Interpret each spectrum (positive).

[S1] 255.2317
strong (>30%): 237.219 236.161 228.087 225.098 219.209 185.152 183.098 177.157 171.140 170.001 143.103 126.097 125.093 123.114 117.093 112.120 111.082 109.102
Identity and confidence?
Ion formula C16H31O2+; adduct and structure open. Much of the strong signal is not assigned to this ion. RT = 214 s

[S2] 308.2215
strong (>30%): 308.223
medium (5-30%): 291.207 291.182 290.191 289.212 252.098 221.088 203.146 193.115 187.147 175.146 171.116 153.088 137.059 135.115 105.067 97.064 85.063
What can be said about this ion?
Best ion formula, uncertain: C18H30NO3+. RT = 230 s

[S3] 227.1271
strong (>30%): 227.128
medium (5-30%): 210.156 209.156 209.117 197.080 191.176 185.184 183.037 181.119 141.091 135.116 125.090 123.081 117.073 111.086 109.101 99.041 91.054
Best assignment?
Best ion formula, uncertain: C12H19O4+. RT = 222 s

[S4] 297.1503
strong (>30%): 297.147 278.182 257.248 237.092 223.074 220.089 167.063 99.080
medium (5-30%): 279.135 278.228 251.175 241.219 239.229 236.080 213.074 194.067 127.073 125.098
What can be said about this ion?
Ion formula C19H21O3+; adduct and structure open. This scan alone may not settle the call. Much of the strong signal is not assigned to this ion. RT = 230 s

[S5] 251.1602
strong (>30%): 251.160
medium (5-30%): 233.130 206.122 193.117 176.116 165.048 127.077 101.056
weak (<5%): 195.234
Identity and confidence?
Best ion formula, uncertain: C13H24NaO3+. This scan alone may not settle the call. RT = 235 s

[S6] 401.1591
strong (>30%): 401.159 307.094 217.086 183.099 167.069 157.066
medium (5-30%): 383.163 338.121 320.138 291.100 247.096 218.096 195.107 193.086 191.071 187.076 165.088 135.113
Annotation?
Best ion formula, uncertain: C22H25O7+. RT = 218 s

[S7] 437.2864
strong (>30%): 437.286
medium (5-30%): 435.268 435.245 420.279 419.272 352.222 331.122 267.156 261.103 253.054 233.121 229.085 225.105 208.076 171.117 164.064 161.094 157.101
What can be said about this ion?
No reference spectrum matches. No confident formula. Fragments with one fitting formula: 171.117 C13H15+, 157.101 C12H13+. RT = 239 s

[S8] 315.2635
strong (>30%): 212.200 [C13H26NO+]
medium (5-30%): 315.264 [C17H35N2O3+ precursor] 213.203
weak (<5%): 149.060
Best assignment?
[M+H]+ of C17H34N2O3; best candidate, uncertain: 2-[3-(decanoylamino)propyl-dimethylazaniumyl]acetate, CCCCCCCCCC(=O)NCCC[N+](C)(C)CC(=O)[O-]. (p = 0.54). RT = 243 s.
Candidates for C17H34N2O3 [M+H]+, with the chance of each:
  2-[3-(decanoylamino)propyl-dimethylazaniumyl]acetate, CCCCCCCCCC(=O)NCCC[N+](C)(C)CC(=O)[O-], p=0.54
  none of these, p=0.46

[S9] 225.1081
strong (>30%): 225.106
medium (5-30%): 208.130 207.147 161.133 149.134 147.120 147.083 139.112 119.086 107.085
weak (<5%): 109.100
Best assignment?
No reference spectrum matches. No confident formula. RT = 235 s

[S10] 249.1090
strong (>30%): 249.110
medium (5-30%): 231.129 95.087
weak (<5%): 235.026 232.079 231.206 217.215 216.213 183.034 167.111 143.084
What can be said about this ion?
Ion formula C12H18NaO4+; adduct and structure open. This scan alone may not settle the call. RT = 220 s

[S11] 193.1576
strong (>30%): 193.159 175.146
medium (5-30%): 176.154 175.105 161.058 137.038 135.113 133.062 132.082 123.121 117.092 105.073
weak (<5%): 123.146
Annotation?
Likely formula C13H20O ([M+H]+, ion C13H21O+). RT = 234 s

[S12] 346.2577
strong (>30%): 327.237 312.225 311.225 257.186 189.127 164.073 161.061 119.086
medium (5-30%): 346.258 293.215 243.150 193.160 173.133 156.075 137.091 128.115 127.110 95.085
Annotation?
Ion formula C18H36NO5+; adduct and structure open. This scan alone may not settle the call. Much of the strong signal is not assigned to this ion. RT = 229 s

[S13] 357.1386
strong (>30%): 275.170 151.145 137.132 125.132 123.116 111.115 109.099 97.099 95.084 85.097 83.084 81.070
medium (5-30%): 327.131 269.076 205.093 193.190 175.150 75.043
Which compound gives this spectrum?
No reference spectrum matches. No confident formula. Fragments with one fitting formula: 137.132 C10H17+, 125.132 C9H17+, 81.070 C6H9+, 75.043 C3H7O2+. RT = 231 s

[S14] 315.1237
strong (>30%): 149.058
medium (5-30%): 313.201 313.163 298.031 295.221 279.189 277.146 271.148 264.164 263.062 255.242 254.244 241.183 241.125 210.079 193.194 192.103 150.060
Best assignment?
Best ion formula, uncertain: C18H19O5+. This scan alone may not settle the call. Much of the strong signal is not assigned to this ion. RT = 236 s

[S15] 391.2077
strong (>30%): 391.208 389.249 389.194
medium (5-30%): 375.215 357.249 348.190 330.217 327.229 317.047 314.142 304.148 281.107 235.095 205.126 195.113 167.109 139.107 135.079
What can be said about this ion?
Best ion formula, uncertain: C20H32NaO6+. This scan alone may not settle the call. RT = 222 s

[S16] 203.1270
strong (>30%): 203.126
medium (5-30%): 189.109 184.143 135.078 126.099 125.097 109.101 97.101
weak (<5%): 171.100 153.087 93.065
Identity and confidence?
Likely formula C10H18O4 ([M+H]+, ion C10H19O4+). RT = 234 s

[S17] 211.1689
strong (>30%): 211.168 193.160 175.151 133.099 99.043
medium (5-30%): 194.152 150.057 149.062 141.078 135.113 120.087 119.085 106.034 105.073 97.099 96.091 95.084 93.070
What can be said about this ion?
Ion formula C13H23O2+; adduct and structure open. This scan alone may not settle the call. RT = 233 s

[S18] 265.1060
strong (>30%): 205.087 [C12H13O3+ loss of C2H4O2] 190.060 173.061
medium (5-30%): 249.109 242.093 236.093 235.096 [C13H15O4+ loss of CH2O] 223.096 [C12H15O4+ loss of C2H2O] 218.089 217.085 [C13H13O3+ loss of CH4O2] 206.087 191.072 187.076 [C12H11O2+ loss of C2H6O3] 174.064 156.053 152.072 146.064 81.069 [C6H9+]
Annotation?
Ion formula C14H17O5+; adduct and structure open. This scan alone may not settle the call. (p = 0.97). RT = 218 s.
Candidates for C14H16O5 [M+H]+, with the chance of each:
  COC(=O)C1=C(O)CCc2c1ccc(OC)c2OC, p=0.12
  2-(3,4-dimethoxyphenyl)-4-methoxy-2,3-dihydropyran-6-one, COC1=CC(=O)OC(c2ccc(OC)c(OC)c2)C1, p=0.03
  none of these, p=0.85

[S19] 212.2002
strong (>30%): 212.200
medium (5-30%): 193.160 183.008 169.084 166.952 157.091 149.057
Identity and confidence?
Best ion formula, uncertain: C13H26NO+. RT = 243 s

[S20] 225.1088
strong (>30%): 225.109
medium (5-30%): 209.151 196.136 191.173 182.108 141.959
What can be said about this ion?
Best ion formula, uncertain: C10H18NaO4+. This scan alone may not settle the call. RT = 212 s

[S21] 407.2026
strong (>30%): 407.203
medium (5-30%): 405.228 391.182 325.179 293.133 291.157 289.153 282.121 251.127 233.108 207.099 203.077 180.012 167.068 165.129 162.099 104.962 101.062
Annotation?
Best ion formula, uncertain: C22H31O7+. This scan alone may not settle the call. RT = 219 s

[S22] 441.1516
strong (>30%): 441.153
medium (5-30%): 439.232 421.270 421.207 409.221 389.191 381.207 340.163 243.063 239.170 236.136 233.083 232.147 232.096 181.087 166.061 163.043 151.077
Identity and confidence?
Best ion formula, uncertain: C22H26NaO8+. This scan alone may not settle the call. RT = 218 s

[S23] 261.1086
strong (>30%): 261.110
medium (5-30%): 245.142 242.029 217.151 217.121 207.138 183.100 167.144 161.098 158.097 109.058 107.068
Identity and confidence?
Best ion formula, uncertain: C13H18NaO4+. This scan alone may not settle the call. RT = 237 s

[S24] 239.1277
strong (>30%): 163.074 [C10H11O2+ loss of C3H8O2]
medium (5-30%): 164.079 106.032 105.032 97.062 85.101 [C6H13+]
weak (<5%): 163.832 163.154 127.146 117.083
Annotation?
Likely formula C13H18O4 ([M+H]+, ion C13H19O4+). Likely class: Benzene and substituted derivatives. This scan alone may not settle the call. (p = 0.93). RT = 243 s.
Candidates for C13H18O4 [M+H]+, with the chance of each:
  1-(2-hydroxypropoxy)propan-2-yl benzoate, CC(O)COCC(C)OC(=O)c1ccccc1, p=0.17
  1-(1-hydroxypropan-2-yloxy)propan-2-yl benzoate, CC(CO)OCC(C)OC(=O)c1ccccc1, p=0.08
  2-(2-hydroxypropoxy)propyl benzoate, CC(O)COC(C)COC(=O)c1ccccc1, p=0.08
  3-(3-hydroxypropoxy)propyl benzoate, O=C(OCCCOCCCO)c1ccccc1, p=0.05
  2-(1-hydroxypropan-2-yloxy)propyl benzoate, CC(CO)OC(C)COC(=O)c1ccccc1, p=0.04
  none of these, p=0.58

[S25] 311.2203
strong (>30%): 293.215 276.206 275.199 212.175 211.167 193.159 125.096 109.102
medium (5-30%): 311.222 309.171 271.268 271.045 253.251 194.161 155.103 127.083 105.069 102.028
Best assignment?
Likely formula C18H30O4 ([M+H]+, ion C18H31O4+). Much of the strong signal is not assigned to this ion. RT = 226 s

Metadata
Organism: Homo sapiens
MS platform: maXis
Preparation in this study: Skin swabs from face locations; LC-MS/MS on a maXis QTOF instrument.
Time: day 1, 0 hours after first use
Material: facial skin swab
Treatment: Colgate facial cleanser
Study: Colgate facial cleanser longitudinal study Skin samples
Tags: Facial cleanser, skin, temporal
